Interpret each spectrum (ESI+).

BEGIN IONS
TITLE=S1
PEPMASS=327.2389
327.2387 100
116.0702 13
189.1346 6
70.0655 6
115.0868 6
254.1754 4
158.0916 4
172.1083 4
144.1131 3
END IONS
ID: Tentative composition C16H31N4O3+. Estimated probability 0.63. RT = 346 s.
Assigned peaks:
327.2387 = C16H31N4O3+ (precursor)
254.1754 = C14H24NO3+ loss of C2H7N3
189.1346 = C7H17N4O2+
172.1083 = C7H14N3O2+
158.0916 = C6H12N3O2+
144.1131 = C6H14N3O+
116.0702 = C5H10NO2+
115.0868 = C5H11N2O+
70.0655 = C4H8N+

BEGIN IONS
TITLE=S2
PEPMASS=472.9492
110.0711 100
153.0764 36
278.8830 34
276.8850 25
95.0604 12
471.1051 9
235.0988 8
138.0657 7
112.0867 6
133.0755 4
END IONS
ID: By mass alone: 138.0657 C6H8N3O+, 112.0867 C5H10N3+, 110.0711 C5H8N3+, 95.0604 C5H7N2+. Possible markers: 110.0711 (histidine immonium). RT = 348 s

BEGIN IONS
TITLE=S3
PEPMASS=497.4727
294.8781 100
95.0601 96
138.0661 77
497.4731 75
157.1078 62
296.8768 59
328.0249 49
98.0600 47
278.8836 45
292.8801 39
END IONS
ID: By mass alone: 157.1078 C6H13N4O+, 138.0661 C6H8N3O+, 95.0601 C5H7N2+. RT = 351 s

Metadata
Source: Verongula (sponge)
Study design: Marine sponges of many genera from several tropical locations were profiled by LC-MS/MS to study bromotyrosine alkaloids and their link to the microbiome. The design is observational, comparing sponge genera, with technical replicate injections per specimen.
Extract: dichloromethane-methanol (1:1)
Method: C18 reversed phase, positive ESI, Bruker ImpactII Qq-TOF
Material: frozen sponge tissue
Setting: Florida Keys
Title: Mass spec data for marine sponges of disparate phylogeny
